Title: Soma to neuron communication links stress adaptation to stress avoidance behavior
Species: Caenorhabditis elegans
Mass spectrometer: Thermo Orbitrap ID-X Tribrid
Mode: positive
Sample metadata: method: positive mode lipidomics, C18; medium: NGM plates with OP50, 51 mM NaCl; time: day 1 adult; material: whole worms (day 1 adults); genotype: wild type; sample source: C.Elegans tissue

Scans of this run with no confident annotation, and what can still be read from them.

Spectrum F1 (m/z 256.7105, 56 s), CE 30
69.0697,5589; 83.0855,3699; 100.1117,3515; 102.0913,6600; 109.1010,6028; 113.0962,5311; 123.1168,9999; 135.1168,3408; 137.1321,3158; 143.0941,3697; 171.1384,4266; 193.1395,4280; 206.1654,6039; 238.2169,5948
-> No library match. No formula scored well. The spectrum may be mixed.

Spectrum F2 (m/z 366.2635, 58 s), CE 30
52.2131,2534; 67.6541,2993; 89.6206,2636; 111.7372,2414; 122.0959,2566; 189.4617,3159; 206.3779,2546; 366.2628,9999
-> Best ion formula, uncertain: C21H36NO4+. This ion alone may not settle the call. Some main peaks are unassigned, so the spectrum may be mixed.

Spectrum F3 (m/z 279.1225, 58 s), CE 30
53.9642,2813; 114.8530,3433; 123.0798,2821 <C8H11O+>; 149.0236,9999 <C8H5O3+>; 151.1141,2987; 196.1575,3021
-> Best ion formula, uncertain: C15H19O5+. This scan alone may not settle the call. Confidence 0.84. The spectrum may be mixed.

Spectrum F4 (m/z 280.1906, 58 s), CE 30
57.0334,1144 <C3H5O+>; 69.0335,2724 <C4H5O+>; 83.0489,1244 <C5H7O+>; 85.0285,1064 <C4H5O2+>; 91.0393,919 <C3H7O3+>; 104.9920,1742; 107.0856,2312 <C8H11+>; 111.0439,1219 <C6H7O2+>; 129.0542,1177 <C6H9O3+>; 135.0801,9999 <C9H11O+>; 148.1494,721; 162.1274,2173 <C11H16N+>; 163.9225,889; 280.1938,1737
-> Best ion formula, uncertain: C16H26NO3+. Confidence 0.87.

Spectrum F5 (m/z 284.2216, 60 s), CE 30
84.0809,9999 <C5H10N+>; 123.1167,6080 <C9H15+>; 229.8331,4798; 249.1832,5233
-> Best ion formula, uncertain: C16H30NO3+. Confidence 0.68. The spectrum may be mixed.

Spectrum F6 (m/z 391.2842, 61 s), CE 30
71.0854,1147 <C5H11+>; 90.8950,1072; 116.8525,1019; 149.0229,9999 <C8H5O3+>
-> Ion C24H39O4+, likely [M+H]+ of C24H38O4; structure open. Class: Benzene and substituted derivatives. Confidence 0.80.
Structure candidates for C24H38O4 [M+H]+, most likely first: Dioctyl Phthalate, CCCCCCCCOC(=O)c1ccccc1C(=O)OCCCCCCCC 10%; Diisooctyl phthalate, CC(C)CCCCCOC(=O)c1ccccc1C(=O)OCCCCCC(C)C 7%; 2-hexadecoxycarbonylbenzoic acid, CCCCCCCCCCCCCCCCOC(=O)c1ccccc1C(=O)O 6%; none of these 77%

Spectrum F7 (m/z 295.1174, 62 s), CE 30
57.0698,634 <C4H9+>; 77.0551,494; 95.0853,539 <C7H11+>; 107.0858,511 <C8H11+>; 111.0800,577 <C7H11O+>; 123.0810,697 <C8H11O+>; 133.0645,6103 <C9H9O+>; 137.8626,496; 149.0231,9999 <C8H5O3+>; 206.7774,580; 295.1165,928 <precursor>
-> Best ion formula, uncertain: C15H19O6+. Confidence 0.83.

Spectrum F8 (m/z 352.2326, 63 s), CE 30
97.0649,3784 <C6H9O+>; 98.0859,3049; 101.0595,5463 <C5H9O2+>; 129.0549,6513 <C6H9O3+>; 173.0811,9999 <C8H13O4+>
-> Best ion formula, uncertain: C16H34NO7+. Confidence 0.77.

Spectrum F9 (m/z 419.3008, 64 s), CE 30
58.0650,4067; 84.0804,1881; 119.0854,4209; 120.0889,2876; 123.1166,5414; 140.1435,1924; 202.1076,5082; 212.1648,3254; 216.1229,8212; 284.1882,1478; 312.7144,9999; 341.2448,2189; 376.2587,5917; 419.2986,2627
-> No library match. No formula scored well. Small ions: 140.1435 C9H18N+, 123.1166 C9H15+, 119.0854 C9H11+, 84.0804 C5H10N+, 58.0650 C3H8N+. Often a marker: 84.0804 (lysine or pipecolate immonium); isomers are possible. The spectrum may be mixed.

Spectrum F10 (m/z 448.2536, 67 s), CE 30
55.0179,549 <C3H3O+>; 88.1121,317; 113.0595,9999 <C6H9O2+>; 133.0650,666 <C9H9O+>; 171.1015,230; 297.1348,242
-> Best ion formula, uncertain: C21H38NO9+. This ion alone may not settle the call. Confidence 0.84.

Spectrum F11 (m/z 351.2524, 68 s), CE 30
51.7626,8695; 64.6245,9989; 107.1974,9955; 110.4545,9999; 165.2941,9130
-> Best ion formula, uncertain: C21H35O4+. This scan alone may not settle the call. Some main peaks are unassigned, so the spectrum may be mixed.

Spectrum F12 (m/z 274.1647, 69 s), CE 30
113.0961,9999 <C7H13O+>; 119.8551,3668; 123.1456,3020; 128.0703,3257; 173.1286,3879; 193.1224,7823 <C12H17O2+ (loss of CH7NO3)>; 211.1317,3013 <C12H19O3+ (loss of CH5NO2)>; 221.1181,3422; 235.8102,3204; 239.1290,6843
-> The ion is C13H24NO5+. This scan alone may not settle the call. Confidence 0.98.

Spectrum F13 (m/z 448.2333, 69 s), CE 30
55.0179,500 <C3H3O+>; 113.0594,9999 <C6H9O2+>; 119.0856,206; 133.0642,742 <C9H9O+>; 171.1013,201
-> Best ion formula, uncertain: C24H34NO7+. Confidence 0.68. The spectrum may be mixed.

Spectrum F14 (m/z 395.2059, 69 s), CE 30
55.0178,9999 <C3H3O+>; 81.0699,4465 <C6H9+>; 83.0854,2180 <C6H11+>; 99.0797,1543 <C6H11O+>; 117.8918,1069; 141.0169,1081; 225.1112,8798 <C12H17O4+>; 377.2617,2827; 378.2670,4953
-> Best ion formula, uncertain: C21H31O7+. Confidence 0.85.

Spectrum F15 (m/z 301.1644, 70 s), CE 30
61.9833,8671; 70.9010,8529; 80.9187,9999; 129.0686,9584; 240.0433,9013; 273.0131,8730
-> Best ion formula, uncertain: C15H25O6+. This ion alone may not settle the call. Some main peaks are unassigned, so the spectrum may be mixed.

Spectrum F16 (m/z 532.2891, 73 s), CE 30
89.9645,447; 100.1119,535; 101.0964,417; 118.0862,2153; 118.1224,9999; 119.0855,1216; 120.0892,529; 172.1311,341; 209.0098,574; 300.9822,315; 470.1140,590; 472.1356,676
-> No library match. No formula scored well. Small ions: 119.0855 C9H11+, 118.1224 C6H16NO+, 118.0862 C5H12NO2+, 100.1119 C6H14N+.

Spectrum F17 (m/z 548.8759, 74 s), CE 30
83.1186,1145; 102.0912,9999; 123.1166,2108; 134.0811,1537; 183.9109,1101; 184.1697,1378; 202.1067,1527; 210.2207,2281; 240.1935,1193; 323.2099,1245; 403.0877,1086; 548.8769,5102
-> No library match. No formula scored well. Small ions: 134.0811 C5H12NO3+, 123.1166 C9H15+, 102.0912 C5H12NO+.

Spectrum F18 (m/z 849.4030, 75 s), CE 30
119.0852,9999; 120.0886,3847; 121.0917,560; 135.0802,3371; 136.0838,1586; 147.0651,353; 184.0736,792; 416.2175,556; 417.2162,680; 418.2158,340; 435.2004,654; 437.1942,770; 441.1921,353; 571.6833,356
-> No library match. No formula scored well. Small ions: 135.0802 C9H11O+, 119.0852 C9H11+.

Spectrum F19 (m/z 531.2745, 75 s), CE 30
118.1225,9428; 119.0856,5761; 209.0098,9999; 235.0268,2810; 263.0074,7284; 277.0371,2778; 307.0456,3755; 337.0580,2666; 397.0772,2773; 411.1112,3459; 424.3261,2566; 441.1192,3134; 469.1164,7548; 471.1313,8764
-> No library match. No formula scored well. Small ions: 119.0856 C9H11+, 118.1225 C6H16NO+. The spectrum may be mixed.

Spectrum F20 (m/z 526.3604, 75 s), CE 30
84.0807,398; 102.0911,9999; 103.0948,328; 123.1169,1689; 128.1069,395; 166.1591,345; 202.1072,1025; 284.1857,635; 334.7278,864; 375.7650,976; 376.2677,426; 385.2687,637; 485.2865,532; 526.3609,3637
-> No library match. No formula scored well. Small ions: 123.1169 C9H15+, 102.0911 C5H12NO+.

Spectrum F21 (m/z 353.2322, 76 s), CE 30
95.0853,7714 <C7H11+>; 97.0650,9999 <C6H9O+>; 123.0807,9057 <C8H11O+>; 131.0235,8778; 181.0867,8481; 189.1259,9398
-> Best ion formula, uncertain: C20H33O5+. The call may need more than this one scan. Confidence 0.64.

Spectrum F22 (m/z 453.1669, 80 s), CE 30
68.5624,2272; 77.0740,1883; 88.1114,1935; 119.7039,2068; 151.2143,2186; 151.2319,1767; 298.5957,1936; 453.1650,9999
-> Best ion formula, uncertain: C24H30KO6+. This ion alone may not settle the call. Some main peaks are unassigned, so the spectrum may be mixed.

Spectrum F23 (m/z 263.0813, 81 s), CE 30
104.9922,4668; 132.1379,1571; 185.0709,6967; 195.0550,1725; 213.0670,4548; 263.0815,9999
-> The ion is C16H11N2O2+. This scan alone may not settle the call. The spectrum may be mixed.

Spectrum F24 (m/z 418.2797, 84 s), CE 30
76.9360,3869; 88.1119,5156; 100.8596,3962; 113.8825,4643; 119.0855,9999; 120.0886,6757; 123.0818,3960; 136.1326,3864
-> The ion is C21H40NO7+. This scan alone may not settle the call. Some main peaks are unassigned, so the spectrum may be mixed. The spectrum may be mixed.

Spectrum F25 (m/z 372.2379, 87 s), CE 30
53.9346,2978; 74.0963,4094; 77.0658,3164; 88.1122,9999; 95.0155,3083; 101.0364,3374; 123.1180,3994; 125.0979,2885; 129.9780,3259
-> Best ion formula, uncertain: C19H34NO6+. This scan alone may not settle the call. The spectrum may be mixed.

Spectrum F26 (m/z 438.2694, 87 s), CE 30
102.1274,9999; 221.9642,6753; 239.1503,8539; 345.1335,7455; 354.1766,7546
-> Best ion formula, uncertain: C20H40NO9+. This ion alone may not settle the call. The spectrum may be mixed.

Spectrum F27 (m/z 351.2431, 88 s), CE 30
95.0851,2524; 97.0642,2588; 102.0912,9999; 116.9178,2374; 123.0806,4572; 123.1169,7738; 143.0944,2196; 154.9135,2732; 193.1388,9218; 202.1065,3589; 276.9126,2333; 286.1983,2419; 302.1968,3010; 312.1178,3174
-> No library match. No formula scored well. Small ions: 123.1169 C9H15+, 123.0806 C8H11O+, 102.0912 C5H12NO+, 97.0642 C6H9O+, 95.0851 C7H11+. The spectrum may be mixed.

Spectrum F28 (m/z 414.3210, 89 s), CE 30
119.0853,9999 <C9H11+>; 135.0802,203
-> Best ion formula, uncertain: C23H44NO5+. Confidence 0.51. The spectrum may be mixed.

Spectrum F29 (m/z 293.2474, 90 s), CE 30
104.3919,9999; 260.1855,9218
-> Best ion formula, uncertain: C19H33O2+. This scan alone may not settle the call. Some main peaks are unassigned, so the spectrum may be mixed. The spectrum may be mixed.
